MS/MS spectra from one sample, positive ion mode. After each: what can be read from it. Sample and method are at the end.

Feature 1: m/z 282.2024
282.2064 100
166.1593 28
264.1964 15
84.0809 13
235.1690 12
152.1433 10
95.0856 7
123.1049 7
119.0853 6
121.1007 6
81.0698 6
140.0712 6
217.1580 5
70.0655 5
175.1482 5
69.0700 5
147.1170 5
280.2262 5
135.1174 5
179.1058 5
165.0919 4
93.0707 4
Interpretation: Tentative composition C16H28NO3+. Confidence 0.78. It comes off at 358 s.
Peak formulas, by exact mass: 69.0700 C5H9+; 70.0655 C4H8N+; 81.0698 C6H9+; 84.0809 C5H10N+; 93.0707 C7H9+; 95.0856 C7H11+; 119.0853 C9H11+; 135.1174 C10H15+; 140.0712 C7H10NO2+; 147.1170 C11H15+; 152.1433 C10H18N+; 165.0919 C10H13O2+; 166.1593 C11H20N+; 175.1482 C13H19+; 179.1058 C11H15O2+; 217.1580 C15H21O+; 235.1690 C15H23O2+; 264.1964 C16H26NO2+; 282.2064 C16H28NO3+ precursor

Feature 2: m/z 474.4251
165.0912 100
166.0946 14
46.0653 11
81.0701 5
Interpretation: Tentative composition C31H56NO2+. Confidence 0.56. It comes off at 581 s.
Peak formulas, by exact mass: 46.0653 C2H8N+; 81.0701 C6H9+; 165.0912 C10H13O2+
Possible structures for C31H55NO2 [M+H]+ (probability): CCNCc1c(O)c(C)c(C)c2c1CCC(C)(CCCC(C)CCCC(C)CCCC(C)C)O2: 5%; Cc1c(C)c2c(c(C)c1O)CC(C(C)N)C(C)(CCCC(C)CCCC(C)CCCC(C)C)O2: 4%; Cc1c(C)c2c(c(C)c1O)CCC(C)(CCCC(C)CCCC(C)CCCC(C)CN(C)C)O2 (in silico): 4%; not listed: 87%

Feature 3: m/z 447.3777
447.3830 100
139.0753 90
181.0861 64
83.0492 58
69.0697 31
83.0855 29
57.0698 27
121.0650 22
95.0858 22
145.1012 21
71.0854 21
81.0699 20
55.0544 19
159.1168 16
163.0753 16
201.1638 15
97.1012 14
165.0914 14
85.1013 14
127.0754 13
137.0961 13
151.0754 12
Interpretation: C29H51O3+; most likely C29H50O3 as [M+H]+. No structure assigned. Confidence 0.84. It comes off at 683 s.
Peak formulas, by exact mass: 55.0544 C4H7+; 57.0698 C4H9+; 69.0697 C5H9+; 71.0854 C5H11+; 81.0699 C6H9+; 83.0492 C5H7O+; 83.0855 C6H11+; 85.1013 C6H13+; 95.0858 C7H11+; 97.1012 C7H13+; 121.0650 C8H9O+; 127.0754 C7H11O2+; 137.0961 C9H13O+; 139.0753 C8H11O2+; 145.1012 C11H13+; 151.0754 C9H11O2+; 159.1168 C12H15+; 163.0753 C10H11O2+; 165.0914 C10H13O2+; 181.0861 C10H13O3+; 201.1638 C15H21+; 447.3830 C29H51O3+ precursor
Possible structures for C29H50O3 [M+H]+ (probability): CC1=C(C)C(=O)C2(CCC(C)CCCC(C)CCCC(C)CCCC(C)C)OC2(C)C1=O: 11%; Tocopherylquinone, CC1=C(C)C(=O)C(CCC(C)(O)CCCC(C)CCCC(C)CCCC(C)C)=C(C)C1=O: 8%; CC1=C(C)C2=C(CCC(C)(CCCC(C)CCCC(C)CCCC(C)C)O2)C(C)(O)C1=O: 5%; not listed: 76%

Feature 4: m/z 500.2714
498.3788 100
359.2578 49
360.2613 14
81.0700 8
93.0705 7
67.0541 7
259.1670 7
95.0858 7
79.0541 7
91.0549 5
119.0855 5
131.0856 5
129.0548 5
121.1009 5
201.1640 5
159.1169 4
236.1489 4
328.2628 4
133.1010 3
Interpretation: Composition C25H43NO7P+; not identified further. Some main peaks are unassigned, so the spectrum may be mixed. It comes off at 500 s.

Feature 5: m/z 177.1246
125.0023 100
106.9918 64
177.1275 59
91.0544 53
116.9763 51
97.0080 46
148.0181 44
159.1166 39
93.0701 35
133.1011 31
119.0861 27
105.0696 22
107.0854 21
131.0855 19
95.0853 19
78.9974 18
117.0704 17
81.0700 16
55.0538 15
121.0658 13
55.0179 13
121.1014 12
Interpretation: C12H17O+; most likely C12H16O as [M+H]+. No structure assigned. Confidence 0.73. It comes off at 461 s.
Peak formulas, by exact mass: 55.0179 C3H3O+; 55.0538 C4H7+; 81.0700 C6H9+; 91.0544 C7H7+; 93.0701 C7H9+; 95.0853 C7H11+; 105.0696 C8H9+; 107.0854 C8H11+; 117.0704 C9H9+; 119.0861 C9H11+; 121.0658 C8H9O+; 131.0855 C10H11+; 133.1011 C10H13+; 159.1166 C12H15+; 177.1275 C12H17O+ precursor

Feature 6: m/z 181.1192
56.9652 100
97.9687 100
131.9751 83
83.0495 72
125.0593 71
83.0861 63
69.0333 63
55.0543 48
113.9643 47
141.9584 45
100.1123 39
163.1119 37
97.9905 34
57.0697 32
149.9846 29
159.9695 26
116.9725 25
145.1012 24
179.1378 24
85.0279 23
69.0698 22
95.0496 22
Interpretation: Tentative composition C11H17O2+. A better scan would help confirm this. Some main peaks are unassigned, so the spectrum may be mixed. It comes off at 323 s.

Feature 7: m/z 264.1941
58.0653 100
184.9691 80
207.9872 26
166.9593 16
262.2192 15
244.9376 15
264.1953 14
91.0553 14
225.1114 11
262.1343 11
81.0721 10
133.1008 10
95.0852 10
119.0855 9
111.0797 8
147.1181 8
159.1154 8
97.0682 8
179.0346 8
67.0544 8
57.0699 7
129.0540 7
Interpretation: Tentative composition C16H26NO2+. A better scan would help confirm this. Some main peaks are unassigned, so the spectrum may be mixed. It comes off at 328 s.

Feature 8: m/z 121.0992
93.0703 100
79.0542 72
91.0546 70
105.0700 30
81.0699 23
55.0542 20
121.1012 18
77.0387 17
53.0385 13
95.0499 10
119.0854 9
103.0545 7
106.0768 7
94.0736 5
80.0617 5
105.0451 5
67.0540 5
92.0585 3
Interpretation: Tentative composition C9H13+. A better scan would help confirm this. Confidence 0.79. It comes off at 576 s.
Peak formulas, by exact mass: 53.0385 C4H5+; 55.0542 C4H7+; 67.0540 C5H7+; 77.0387 C6H5+; 79.0542 C6H7+; 81.0699 C6H9+; 91.0546 C7H7+; 93.0703 C7H9+; 105.0700 C8H9+

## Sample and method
Sample origin: Taonia atomaria
Instrument: LCMS q-TOF
Preparation in this study: Thallus parts dipped 5 s in MeOH, dried under N2, redissolved in MeOH; UHPLC Kinetex Phenyl-Hexyl column, Bruker QToF Impact II, positive ESI.
This injection: extract: methanol surface dip (5 s); material: thallus surface
Project: Taonia atomaria intrathallE project LCMS pos
